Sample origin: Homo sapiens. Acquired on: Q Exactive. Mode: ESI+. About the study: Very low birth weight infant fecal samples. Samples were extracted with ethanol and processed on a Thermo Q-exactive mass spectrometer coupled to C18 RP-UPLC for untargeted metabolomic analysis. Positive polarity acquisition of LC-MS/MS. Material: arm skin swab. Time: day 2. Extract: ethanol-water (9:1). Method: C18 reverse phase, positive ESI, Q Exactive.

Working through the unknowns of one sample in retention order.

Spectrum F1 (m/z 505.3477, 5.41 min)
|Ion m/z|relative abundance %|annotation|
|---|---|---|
|57.0704|4|C4H9+|
|61.0283|1||
|69.0702|1||
|71.0860|3|C5H11+|
|73.0288|5|C3H5O2+|
|81.0700|1||
|83.0857|1||
|85.1014|2|C6H13+|
|89.0599|6||
|90.9769|1||
|95.0857|1|C7H11+|
|109.1012|3|C8H13+|
|121.1011|1|C9H13+|
|124.0814|1||
|133.0860|3||
|139.1118|1|C9H15O+|
|151.0971|1|C6H15O4+|
|157.1225|4|C9H17O2+|
|199.1330|21|C11H19O3+|
|200.1362|4||
|223.1304|1||
|249.1102|3|C12H18NaO4+|
|287.1867|1||
|398.4780|1||
|465.3327|1||
|474.8995|1||
|505.3501|100|C28H50NaO6+ precursor|
Assignment: Tentative composition C28H50NaO6+. Another ion of the same compound would help confirm this. Estimated probability 0.52.

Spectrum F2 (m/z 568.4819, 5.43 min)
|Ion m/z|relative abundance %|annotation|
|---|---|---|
|55.0548|4|C4H7+|
|57.0342|5|C3H5O+|
|57.0704|41|C4H9+|
|59.0498|17|C3H7O+|
|69.0702|10|C5H9+|
|71.0860|37|C5H11+|
|73.0288|9|C3H5O2+|
|81.0701|8|C6H9+|
|83.0857|7|C6H11+|
|85.0654|4|C5H9O+|
|85.1015|21|C6H13+|
|87.0445|22|C4H7O2+|
|89.0598|100||
|90.9769|19||
|95.0858|8|C7H11+|
|97.1013|21|C7H13+|
|99.0442|7|C5H7O2+|
|109.0645|5|C7H9O+|
|109.1014|5|C8H13+|
|111.0800|5|C7H11O+|
|117.0908|6|C6H13O2+|
|133.0860|56||
|158.9641|19||
|177.1123|6||
|217.1053|21||
|226.9512|9||
|248.8728|5||
|312.2972|7||
|341.3087|6||
|354.7505|5||
Assignment: [M+NH4]+ of C30H62O8; a weak lead is CCCCCCCCCCCCCCCCOCCOCCOCCOCCOCCOCCOCCO or something close to it. Estimated probability 0.55.
Chance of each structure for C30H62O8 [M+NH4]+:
CCCCCCCCCCCCCCCCOCCOCCOCCOCCOCCOCCOCCO: 0.55
none of these: 0.45

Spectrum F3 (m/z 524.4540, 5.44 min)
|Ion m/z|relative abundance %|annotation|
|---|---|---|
|57.0341|17|C3H5O+|
|57.0705|28|C4H9+|
|59.0495|11|C3H7O+|
|68.0588|3||
|69.0702|9|C5H9+|
|71.0861|29|C5H11+|
|73.0291|4|C3H5O2+|
|73.0652|6|C4H9O+|
|80.9482|4||
|81.0702|9|C6H9+|
|85.1015|21|C6H13+|
|87.0443|16|C4H7O2+|
|89.0598|100||
|90.9770|5||
|95.0857|4|C7H11+|
|97.1015|5|C7H13+|
|99.0445|5|C5H7O2+|
|106.9692|4||
|109.0651|4||
|109.1011|5|C8H13+|
|119.0854|7|C9H11+|
|133.0861|40||
|173.0795|7||
|177.1125|20||
|184.8884|7||
|203.0226|4||
|252.8778|7||
|306.9587|5||
|387.2490|8||
|483.3446|8||
Assignment: [M+NH4]+ of C28H58O7; a weak lead is CCCCCCCCCCCCCCCCOCCOCCOCCOCCOCCOCCO or something close to it. Class: Organooxygen compounds. Estimated probability 0.62.
Chance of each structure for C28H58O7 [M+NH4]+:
CCCCCCCCCCCCCCCCOCCOCCOCCOCCOCCOCCO: 0.62
none of these: 0.38

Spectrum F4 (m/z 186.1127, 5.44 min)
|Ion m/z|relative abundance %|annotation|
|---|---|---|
|57.0341|5|C3H5O+|
|60.0448|5|C2H6NO+|
|86.0602|3||
|87.0442|26|C4H7O2+ (C5H9NO lost)|
|88.0216|7||
|101.0599|100|C5H9O2+ (C4H7NO lost)|
|102.0629|5||
|114.9564|7||
|115.9641|6||
|116.9518|5||
|116.9721|9||
|117.9594|4||
|117.9798|13||
|118.9673|4||
|119.9752|9||
|121.9663|4||
|126.0913|3||
|132.9669|6||
|134.9622|3||
|139.9878|3||
|161.9697|3||
|186.1128|27|C9H16NO3+ precursor|
Assignment: Tentative composition C9H16NO3+. Estimated probability 0.63.

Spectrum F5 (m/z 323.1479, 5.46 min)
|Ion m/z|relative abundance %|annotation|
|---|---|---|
|55.0548|3|C4H7+|
|57.0704|5|C4H9+|
|59.0498|4|C3H7O+|
|69.0703|11|C5H9+|
|71.0860|3|C5H11+|
|81.0700|5|C6H9+|
|83.0858|4|C6H11+|
|85.0287|3|C4H5O2+|
|87.0443|12|C4H7O2+|
|90.9767|3||
|95.0856|6|C7H11+|
|97.1013|4|C7H13+|
|101.0598|3|C5H9O2+|
|109.1013|5|C8H13+|
|115.0754|4|C6H11O2+|
|133.1017|3|C10H13+|
|172.0977|4||
|185.8881|3||
|251.1257|11|C12H20NaO4+ (C3H4O2 lost)|
|255.0577|3||
|287.2363|3||
|305.2463|6||
|305.2792|3||
|323.1462|100|C15H24NaO6+ precursor|
Assignment: Tentative composition C15H24NaO6+. A better scan would help confirm this. Estimated probability 0.75.

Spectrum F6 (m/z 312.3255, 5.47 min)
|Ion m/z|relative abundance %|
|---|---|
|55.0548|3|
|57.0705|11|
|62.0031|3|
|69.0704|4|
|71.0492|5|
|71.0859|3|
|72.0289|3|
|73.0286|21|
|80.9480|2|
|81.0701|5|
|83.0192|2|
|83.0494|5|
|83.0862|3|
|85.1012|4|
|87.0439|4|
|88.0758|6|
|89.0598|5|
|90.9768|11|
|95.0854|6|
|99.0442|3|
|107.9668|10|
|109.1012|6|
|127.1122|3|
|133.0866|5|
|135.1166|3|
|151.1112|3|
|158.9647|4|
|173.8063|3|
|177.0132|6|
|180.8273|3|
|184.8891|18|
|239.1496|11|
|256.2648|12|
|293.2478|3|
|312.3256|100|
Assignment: Tentative composition C20H42NO+.

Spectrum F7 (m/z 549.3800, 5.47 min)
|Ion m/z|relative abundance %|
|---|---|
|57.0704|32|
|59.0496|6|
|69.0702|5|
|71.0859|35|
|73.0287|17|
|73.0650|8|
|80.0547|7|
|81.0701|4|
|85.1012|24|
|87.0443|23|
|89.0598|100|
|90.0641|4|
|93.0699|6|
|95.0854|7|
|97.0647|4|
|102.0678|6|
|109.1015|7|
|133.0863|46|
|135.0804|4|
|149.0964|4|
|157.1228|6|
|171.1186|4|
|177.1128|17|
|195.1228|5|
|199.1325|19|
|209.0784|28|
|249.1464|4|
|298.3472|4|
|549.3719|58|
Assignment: Ranked ion formulas (unconfirmed): C32H53O7+, score 0.63. Top candidate: [M+H]+ of C32H52O7. Under C32H53O7+: main product ions: 199.1325 C11H19O3+, 195.1228 C8H19O5+, 157.1228 C9H17O2+, 135.0804 C9H11O+, 109.1015 C8H13+, 95.0854 C7H11+, 93.0699 C7H9+, 87.0443 C4H7O2+, 85.1012 C6H13+, 73.0650 C4H9O+, 73.0287 C3H5O2+, 71.0859 C5H11+, 69.0702 C5H9+, 59.0496 C3H7O+, 57.0704 C4H9+. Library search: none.

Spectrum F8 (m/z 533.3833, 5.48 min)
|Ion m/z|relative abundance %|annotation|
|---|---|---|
|57.0705|17|C4H9+|
|69.0702|3|C5H9+|
|71.0860|10|C5H11+|
|73.0289|10|C3H5O2+|
|81.0696|2|C6H9+|
|85.1013|5|C6H13+|
|87.0442|5|C4H7O2+|
|89.0598|41||
|92.0626|2||
|97.1012|3|C7H13+|
|107.0858|3|C8H11+|
|124.0811|3||
|133.0860|16||
|177.1130|4||
|181.0831|3|C8H14NaO3+|
|197.0379|4||
|224.9306|2||
|233.1152|13|C12H18NaO3+|
|240.1751|3||
|275.9874|2||
|277.2487|2|C17H34NaO+|
|291.0780|9||
|347.1424|15||
|403.2029|27||
|404.2079|5||
|405.1792|3||
|447.3482|4||
|459.2634|16||
|460.2658|5||
|515.3312|11||
|516.3392|4||
|533.3813|100|C30H54NaO6+ precursor|
Assignment: Likely formula C30H54O6 ([M+Na]+, ion C30H54NaO6+). A better scan would help confirm this. Estimated probability 0.86.

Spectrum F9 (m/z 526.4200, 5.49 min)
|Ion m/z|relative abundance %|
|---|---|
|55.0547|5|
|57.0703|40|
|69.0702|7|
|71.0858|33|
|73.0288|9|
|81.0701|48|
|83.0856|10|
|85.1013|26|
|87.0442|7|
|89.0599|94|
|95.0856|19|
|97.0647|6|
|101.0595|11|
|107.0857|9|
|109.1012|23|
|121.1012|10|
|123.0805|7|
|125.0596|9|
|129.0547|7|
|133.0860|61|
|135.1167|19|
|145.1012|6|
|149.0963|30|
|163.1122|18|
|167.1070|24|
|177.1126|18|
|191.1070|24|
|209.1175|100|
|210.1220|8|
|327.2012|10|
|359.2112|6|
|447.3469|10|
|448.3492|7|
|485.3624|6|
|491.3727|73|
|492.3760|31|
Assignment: By mass alone: 145.1012 C11H13+, 135.1167 C10H15+, 121.1012 C9H13+, 109.1012 C8H13+, 107.0857 C8H11+, 95.0856 C7H11+, 89.0599 C4H9O2+, 87.0442 C4H7O2+, 85.1013 C6H13+, 83.0856 C6H11+, 81.0701 C6H9+, 73.0288 C3H5O2+, 71.0858 C5H11+, 69.0702 C5H9+, 57.0703 C4H9+, 55.0547 C4H7+. Commonly read as 89.0599 (polyethylene glycol unit), though other structures fit. No confident formula. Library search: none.

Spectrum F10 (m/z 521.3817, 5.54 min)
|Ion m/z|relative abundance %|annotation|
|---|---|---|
|55.0547|1||
|57.0341|3|C3H5O+|
|57.0704|12|C4H9+|
|59.0497|46|C3H7O+|
|60.0531|2||
|62.9823|8||
|69.0699|2||
|71.0859|4|C5H11+|
|73.0287|9|C3H5O2+|
|85.1013|2|C6H13+|
|87.0442|2|C4H7O2+|
|89.0599|15||
|95.0857|3|C7H11+|
|115.0753|2|C6H11O2+|
|117.0913|4|C6H13O2+|
|150.0644|2||
|173.1539|4|C10H21O2+|
|209.1156|19|C10H18NaO3+|
|230.7494|3||
|231.9402|2||
|265.1420|2||
|265.9468|2||
|311.2946|18|C20H39O2+|
|313.2727|2|C19H37O3+|
|320.8582|2||
|365.7742|2||
|477.3322|3||
|521.3829|100|C29H54NaO6+ precursor|
Assignment: Tentative composition C29H54NaO6+.

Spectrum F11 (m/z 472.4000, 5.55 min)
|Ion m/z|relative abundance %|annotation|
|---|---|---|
|51.0042|3||
|57.0703|14|C4H9+|
|69.0704|5|C5H9+|
|71.0859|7|C5H11+|
|81.0700|16|C6H9+|
|83.0488|3||
|83.0858|6|C6H11+|
|89.0598|4||
|93.0702|5|C7H9+|
|95.0493|100|C6H7O+|
|95.0857|14|C7H11+|
|96.0522|4||
|97.1013|7|C7H13+|
|107.0859|5|C8H11+|
|109.1012|8|C8H13+|
|111.0805|37|C7H11O+|
|116.0529|5||
|123.1161|5|C9H15+|
|135.0806|32|C9H11O+|
|147.1167|4||
|153.0911|32|C9H13O2+|
|172.1156|20||
|436.6974|4||
|467.4469|4||
Assignment: Tentative composition C27H54NO5+. Another ion of the same compound would help confirm this. Estimated probability 0.80.

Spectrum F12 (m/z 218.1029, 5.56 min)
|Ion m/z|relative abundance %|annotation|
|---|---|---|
|73.0288|75|C3H5O2+|
|80.9482|31||
|82.9451|19||
|86.0603|23|C4H8NO+|
|87.0443|74|C4H7O2+|
|88.0478|2||
|90.9767|16||
|112.0759|2||
|120.9875|2||
|130.0867|2||
|148.9829|6||
|158.0815|100|C7H12NO3+ (C2H4O2 lost)|
|159.0857|8||
|172.0972|18|C8H14NO3+ (CH2O2 lost)|
Assignment: Likely formula C9H15NO5 ([M+H]+, ion C9H16NO5+). Estimated probability 0.82.
Chance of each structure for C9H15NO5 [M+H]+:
2-[2-acetyloxyethyl(formyl)amino]ethyl acetate, CC(=O)OCCN(C=O)CCOC(C)=O: 0.11
none of these: 0.89

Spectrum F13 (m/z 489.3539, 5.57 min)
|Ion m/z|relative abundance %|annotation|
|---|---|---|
|233.1151|100|C12H18NaO3+|
|234.1186|13||
|361.1926|2||
|489.3540|26|C28H50NaO5+ precursor|
Assignment: Likely formula C28H50O5 ([M+Na]+, ion C28H50NaO5+). Estimated probability 0.87.

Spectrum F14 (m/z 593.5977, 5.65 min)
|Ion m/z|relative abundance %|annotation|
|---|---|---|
|57.0704|2||
|89.0598|6||
|109.1012|2||
|309.3257|29|C20H41N2+|
|310.3092|100|C20H40NO+|
|311.3148|16||
|325.8970|2||
|327.3375|25|C20H43N2O+|
|328.3384|4||
|593.6049|3|C38H77N2O2+ precursor|
Assignment: Likely CCCCCCCCCCCCCCCCCC(=O)NCCNC(=O)CCCCCCCCCCCCCCCCC or a close isomer (C38H76N2O2, [M+H]+). Class: Fatty Acyls. Estimated probability 0.75.
Chance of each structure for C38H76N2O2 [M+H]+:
CCCCCCCCCCCCCCCCCC(=O)NCCNC(=O)CCCCCCCCCCCCCCCCC: 0.75
none of these: 0.25

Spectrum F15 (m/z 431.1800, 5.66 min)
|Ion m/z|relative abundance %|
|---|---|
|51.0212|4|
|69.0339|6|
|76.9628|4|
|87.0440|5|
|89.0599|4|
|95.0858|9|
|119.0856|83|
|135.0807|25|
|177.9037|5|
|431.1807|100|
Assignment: By mass alone: 119.0856 C9H11+, 95.0858 C7H11+, 89.0599 C4H9O2+, 87.0440 C4H7O2+. Ranked ion formulas (unconfirmed): C22H27N2O7+, score 0.10; C20H28N2NaO7+, score 0.09. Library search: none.

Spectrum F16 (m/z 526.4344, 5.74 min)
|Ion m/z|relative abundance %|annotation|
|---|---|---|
|57.0704|15|C4H9+|
|57.0772|6||
|61.0801|7||
|71.0858|30|C5H11+|
|73.0286|8|C3H5O2+|
|75.0769|6||
|81.0700|9|C6H9+|
|83.0857|9|C6H11+|
|85.1015|30|C6H13+|
|89.0599|100||
|95.0857|14|C7H11+|
|133.0861|40||
|151.0754|30|C9H11O2+|
|155.8160|9||
|214.8693|7||
|333.2038|8||
|355.4231|8||
Assignment: [M+NH4]+ of C27H56O8; a weak lead is CCCCCCCCCCCCCOCCOCCOCCOCCOCCOCCOCCO or something close to it. Class: Organooxygen compounds. Estimated probability 0.65.
Chance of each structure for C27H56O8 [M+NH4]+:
CCCCCCCCCCCCCOCCOCCOCCOCCOCCOCCOCCO: 0.65
CC(C)CCCCCCCCCCOCCOCCOCCOCCOCCOCCOCCO: 0.04
none of these: 0.31
